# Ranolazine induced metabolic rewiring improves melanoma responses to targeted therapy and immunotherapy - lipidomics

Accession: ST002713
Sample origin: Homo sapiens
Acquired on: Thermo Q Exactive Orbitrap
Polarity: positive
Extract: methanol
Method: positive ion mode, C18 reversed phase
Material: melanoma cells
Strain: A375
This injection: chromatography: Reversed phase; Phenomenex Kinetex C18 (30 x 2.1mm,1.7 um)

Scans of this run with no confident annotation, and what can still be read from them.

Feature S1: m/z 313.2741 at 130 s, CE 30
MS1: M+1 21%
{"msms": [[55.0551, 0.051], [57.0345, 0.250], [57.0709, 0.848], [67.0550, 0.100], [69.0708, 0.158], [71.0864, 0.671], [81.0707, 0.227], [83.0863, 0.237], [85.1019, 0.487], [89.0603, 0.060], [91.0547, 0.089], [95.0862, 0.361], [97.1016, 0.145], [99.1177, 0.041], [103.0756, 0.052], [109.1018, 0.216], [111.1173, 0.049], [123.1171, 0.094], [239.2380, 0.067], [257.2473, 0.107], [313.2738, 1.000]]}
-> Likely the lipid MG 16:0 (C19H38O4, [M+H-H2O]+). Estimated probability 0.84.
Peak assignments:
- 313.2738: precursor
- 239.2380: C16H31O+
- 123.1171: C9H15+
- 111.1173: C8H15+
- 109.1018: C8H13+
- 103.0756: C5H11O2+
- 99.1177: C7H15+
- 97.1016: C7H13+
- 95.0862: C7H11+
- 91.0547: C7H7+
- 85.1019: C6H13+
- 83.0863: C6H11+
- 81.0707: C6H9+
- 71.0864: C5H11+
- 69.0708: C5H9+
- 67.0550: C5H7+
- 57.0709: C4H9+
- 57.0345: C3H5O+
- 55.0551: C4H7+

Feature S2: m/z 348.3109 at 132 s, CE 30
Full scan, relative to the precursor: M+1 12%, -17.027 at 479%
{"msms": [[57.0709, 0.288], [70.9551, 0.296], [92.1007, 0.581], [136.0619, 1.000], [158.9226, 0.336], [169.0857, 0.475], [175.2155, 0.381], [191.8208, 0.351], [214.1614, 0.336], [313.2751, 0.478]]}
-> Best ion formula, uncertain: C19H42NO4+. Much of the strong signal is not assigned to this ion.

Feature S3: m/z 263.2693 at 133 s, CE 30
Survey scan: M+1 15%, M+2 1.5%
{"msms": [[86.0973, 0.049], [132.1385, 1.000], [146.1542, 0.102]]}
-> Possibly a dimer of the ion at 132.1385. Small ions: 146.1542 C8H20NO+, 132.1385 C7H18NO+. Formula: undetermined. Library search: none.

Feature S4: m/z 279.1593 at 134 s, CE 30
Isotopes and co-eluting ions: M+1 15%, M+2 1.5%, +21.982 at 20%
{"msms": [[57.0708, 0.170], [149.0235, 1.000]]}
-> Tentatively MEHP, CCCCC(CC)COC(=O)c1ccccc1C(=O)O (C16H22O4, [M+H]+). Likely class: Benzene and substituted derivatives. Estimated probability 0.54.
Candidates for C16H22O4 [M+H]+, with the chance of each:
- MEHP, CCCCC(CC)COC(=O)c1ccccc1C(=O)O, p=0.54
- Dibutyl phthalate, CCCCOC(=O)c1ccccc1C(=O)OCCCC, p=0.08
- Octyl hydrogen phthalate, CCCCCCCCOC(=O)c1ccccc1C(=O)O, p=0.06
- Diisobutyl phthalate, CC(C)COC(=O)c1ccccc1C(=O)OCC(C)C, p=0.04
- not listed, p=0.28
Peak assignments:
- 149.0235: C8H5O3+
- 57.0708: C4H9+

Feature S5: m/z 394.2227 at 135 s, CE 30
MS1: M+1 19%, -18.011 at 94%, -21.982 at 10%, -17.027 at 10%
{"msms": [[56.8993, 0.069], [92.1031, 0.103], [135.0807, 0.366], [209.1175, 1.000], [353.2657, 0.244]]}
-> Likely Bisphenol A bis(2,3-dihydroxypropyl) ether, CC(C)(c1ccc(OCC(O)CO)cc1)c1ccc(OCC(O)CO)cc1 (C21H28O6, [M+NH4]+). Likely class: Benzene and substituted derivatives. Estimated probability 0.85.
Candidates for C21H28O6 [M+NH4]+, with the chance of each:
- Bisphenol A bis(2,3-dihydroxypropyl) ether, CC(C)(c1ccc(OCC(O)CO)cc1)c1ccc(OCC(O)CO)cc1, p=0.85
- not listed, p=0.15
Peak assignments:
- 209.1175: C12H17O3+
- 135.0807: C9H11O+

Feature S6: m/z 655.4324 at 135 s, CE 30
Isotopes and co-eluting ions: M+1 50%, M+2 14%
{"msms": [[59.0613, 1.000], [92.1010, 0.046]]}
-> Best ion formula, uncertain: C34H65NaO8P+. Another ion of the same compound would help confirm this. Much of the strong signal is not assigned to this ion.

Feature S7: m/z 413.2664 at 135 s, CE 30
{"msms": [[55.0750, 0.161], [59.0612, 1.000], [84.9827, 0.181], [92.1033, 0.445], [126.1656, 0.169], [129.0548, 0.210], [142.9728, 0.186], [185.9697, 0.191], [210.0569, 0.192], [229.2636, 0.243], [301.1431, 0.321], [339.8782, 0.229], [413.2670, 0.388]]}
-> Ion formula C24H38NaO4+; adduct and structure open. A better scan would help confirm this. Much of the strong signal is not assigned to this ion. The spectrum may be mixed.

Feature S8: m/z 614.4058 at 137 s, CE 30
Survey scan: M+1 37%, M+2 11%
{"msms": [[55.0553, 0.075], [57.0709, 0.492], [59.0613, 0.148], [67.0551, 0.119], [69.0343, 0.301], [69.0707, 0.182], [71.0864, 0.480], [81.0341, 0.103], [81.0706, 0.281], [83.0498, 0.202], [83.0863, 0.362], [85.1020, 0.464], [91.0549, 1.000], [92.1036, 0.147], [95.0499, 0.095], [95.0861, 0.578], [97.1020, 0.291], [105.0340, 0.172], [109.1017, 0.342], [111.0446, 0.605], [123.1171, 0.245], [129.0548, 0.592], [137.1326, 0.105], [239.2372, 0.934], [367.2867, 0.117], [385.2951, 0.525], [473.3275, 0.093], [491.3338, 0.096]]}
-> Ion C36H56NO7+, likely [M+NH4]+ of C36H52O7; structure open. Estimated probability 0.81.
Candidates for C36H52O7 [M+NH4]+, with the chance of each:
- CCCCCCCCCCCCCCCC(=O)OCC(O)C1OC(c2ccccc2)OC2COC(c3ccccc3)OC21, p=0.14
- CCCCCCCCCCCCCCCC(=O)OC1COC(c2ccccc2)OC1C1OC(c2ccccc2)OCC1O (in silico), p=0.04
- not listed, p=0.82
Peak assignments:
- 473.3275: C29H45O5+
- 367.2867: C22H39O4+
- 137.1326: C10H17+
- 129.0548: C6H9O3+
- 123.1171: C9H15+
- 111.0446: C6H7O2+
- 109.1017: C8H13+
- 105.0340: C7H5O+
- 97.1020: C7H13+
- 95.0861: C7H11+
- 95.0499: C6H7O+
- 91.0549: C7H7+
- 85.1020: C6H13+
- 83.0863: C6H11+
- 83.0498: C5H7O+
- 81.0706: C6H9+
- 81.0341: C5H5O+
- 71.0864: C5H11+
- 69.0707: C5H9+
- 69.0343: C4H5O+
- 67.0551: C5H7+
- 57.0709: C4H9+
- 55.0553: C4H7+

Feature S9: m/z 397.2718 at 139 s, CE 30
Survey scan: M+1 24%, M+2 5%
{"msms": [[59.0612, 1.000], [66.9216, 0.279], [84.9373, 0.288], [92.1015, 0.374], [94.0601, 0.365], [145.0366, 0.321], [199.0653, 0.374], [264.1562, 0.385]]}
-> Ion formula C21H42KO4+; adduct and structure open. Another ion of the same compound would help confirm this. Much of the strong signal is not assigned to this ion.

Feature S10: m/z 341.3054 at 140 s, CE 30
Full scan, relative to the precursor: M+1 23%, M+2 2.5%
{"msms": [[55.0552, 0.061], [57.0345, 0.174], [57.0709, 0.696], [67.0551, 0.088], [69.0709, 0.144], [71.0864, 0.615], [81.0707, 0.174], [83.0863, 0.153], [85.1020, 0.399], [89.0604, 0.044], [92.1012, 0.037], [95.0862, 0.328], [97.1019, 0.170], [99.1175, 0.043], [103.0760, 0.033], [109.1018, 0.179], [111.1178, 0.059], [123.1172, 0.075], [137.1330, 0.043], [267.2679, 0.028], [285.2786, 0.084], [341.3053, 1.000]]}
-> A weak lead: MG 18:0, C21H42O4, [M+H-H2O]+. Estimated probability 0.52.
Peak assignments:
- 341.3053: precursor
- 137.1330: C10H17+
- 123.1172: C9H15+
- 111.1178: C8H15+
- 109.1018: C8H13+
- 103.0760: C5H11O2+
- 99.1175: C7H15+
- 97.1019: C7H13+
- 95.0862: C7H11+
- 85.1020: C6H13+
- 83.0863: C6H11+
- 81.0707: C6H9+
- 71.0864: C5H11+
- 69.0709: C5H9+
- 67.0551: C5H7+
- 57.0709: C4H9+
- 57.0345: C3H5O+
- 55.0552: C4H7+

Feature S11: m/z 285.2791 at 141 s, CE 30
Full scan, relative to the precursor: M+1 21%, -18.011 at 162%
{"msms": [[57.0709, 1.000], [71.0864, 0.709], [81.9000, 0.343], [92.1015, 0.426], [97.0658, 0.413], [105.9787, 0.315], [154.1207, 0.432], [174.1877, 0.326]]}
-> Ion C18H37O2+, likely [M+H]+ of C18H36O2; structure open. Estimated probability 0.74.
Candidates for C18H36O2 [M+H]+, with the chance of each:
- stearic acid, CCCCCCCCCCCCCCCCCC(=O)O, p=0.30
- Butyl myristate, CCCCCCCCCCCCCC(=O)OCCCC, p=0.10
- not listed, p=0.60
Peak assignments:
- 97.0658: C6H9O+
- 71.0864: C5H11+
- 57.0709: C4H9+

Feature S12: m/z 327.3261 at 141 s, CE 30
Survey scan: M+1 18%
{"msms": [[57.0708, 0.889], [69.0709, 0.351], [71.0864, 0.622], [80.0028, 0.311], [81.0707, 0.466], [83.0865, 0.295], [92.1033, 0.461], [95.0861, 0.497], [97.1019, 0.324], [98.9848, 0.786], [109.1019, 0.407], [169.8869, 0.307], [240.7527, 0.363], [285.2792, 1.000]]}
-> Ion C21H43O2+, likely [M+H]+ of C21H42O2; structure open. Estimated probability 0.94.
Candidates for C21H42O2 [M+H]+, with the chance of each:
- propan-2-yl octadecanoate, CCCCCCCCCCCCCCCCCC(=O)OC(C)C, p=0.08
- propyl octadecanoate, CCCCCCCCCCCCCCCCCC(=O)OCCC, p=0.05
- not listed, p=0.87
Peak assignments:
- 109.1019: C8H13+
- 97.1019: C7H13+
- 95.0861: C7H11+
- 83.0865: C6H11+
- 81.0707: C6H9+
- 71.0864: C5H11+
- 69.0709: C5H9+
- 57.0708: C4H9+

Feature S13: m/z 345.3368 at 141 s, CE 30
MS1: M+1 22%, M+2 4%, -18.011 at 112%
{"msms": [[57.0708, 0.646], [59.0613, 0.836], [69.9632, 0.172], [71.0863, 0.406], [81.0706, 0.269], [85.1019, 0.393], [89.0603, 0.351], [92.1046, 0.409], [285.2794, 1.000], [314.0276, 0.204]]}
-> Best ion formula, uncertain: C21H45O3+. Estimated probability 0.71.
Peak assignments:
- 285.2794: C18H37O2+
- 85.1019: C6H13+
- 81.0706: C6H9+
- 71.0863: C5H11+
- 57.0708: C4H9+

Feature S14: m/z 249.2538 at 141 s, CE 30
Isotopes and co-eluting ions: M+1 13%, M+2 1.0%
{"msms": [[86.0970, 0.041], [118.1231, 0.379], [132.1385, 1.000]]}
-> Small ions: 132.1385 C7H18NO+, 118.1231 C6H16NO+. Formula: undetermined. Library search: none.

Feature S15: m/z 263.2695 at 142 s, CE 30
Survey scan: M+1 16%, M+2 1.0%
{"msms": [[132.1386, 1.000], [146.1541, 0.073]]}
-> Best ion formula, uncertain: C14H35N2O2+. A better scan would help confirm this. Estimated probability 0.82.
Peak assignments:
- 146.1541: C8H20NO+
- 132.1386: C7H18NO+

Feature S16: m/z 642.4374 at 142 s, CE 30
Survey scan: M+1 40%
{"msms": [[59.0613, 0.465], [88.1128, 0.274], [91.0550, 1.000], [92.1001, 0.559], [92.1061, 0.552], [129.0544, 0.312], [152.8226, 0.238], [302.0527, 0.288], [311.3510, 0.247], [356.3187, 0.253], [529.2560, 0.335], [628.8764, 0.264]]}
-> Ion formula C38H60NO7+; adduct and structure open. A better scan would help confirm this. Much of the strong signal is not assigned to this ion.

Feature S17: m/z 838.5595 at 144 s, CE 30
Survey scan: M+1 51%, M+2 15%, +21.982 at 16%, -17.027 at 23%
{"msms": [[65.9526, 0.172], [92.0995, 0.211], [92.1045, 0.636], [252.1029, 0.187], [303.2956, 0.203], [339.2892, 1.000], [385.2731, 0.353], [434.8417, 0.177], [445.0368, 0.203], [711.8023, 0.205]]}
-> Best ion formula, uncertain: C46H81NO10P+.

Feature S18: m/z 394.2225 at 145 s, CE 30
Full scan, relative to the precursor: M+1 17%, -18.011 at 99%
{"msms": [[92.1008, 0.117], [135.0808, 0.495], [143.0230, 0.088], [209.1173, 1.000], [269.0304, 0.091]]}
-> Ion formula C21H32NO6+; adduct and structure open. A better scan would help confirm this.

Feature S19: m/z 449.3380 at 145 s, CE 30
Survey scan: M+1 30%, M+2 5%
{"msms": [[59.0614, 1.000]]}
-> Small ions: 59.0614 C2H7N2+. Candidate ion formulas, none certain: C26H45N2O4+, score 0.75. Top candidate: [M+H]+ of C26H44N2O4. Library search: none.
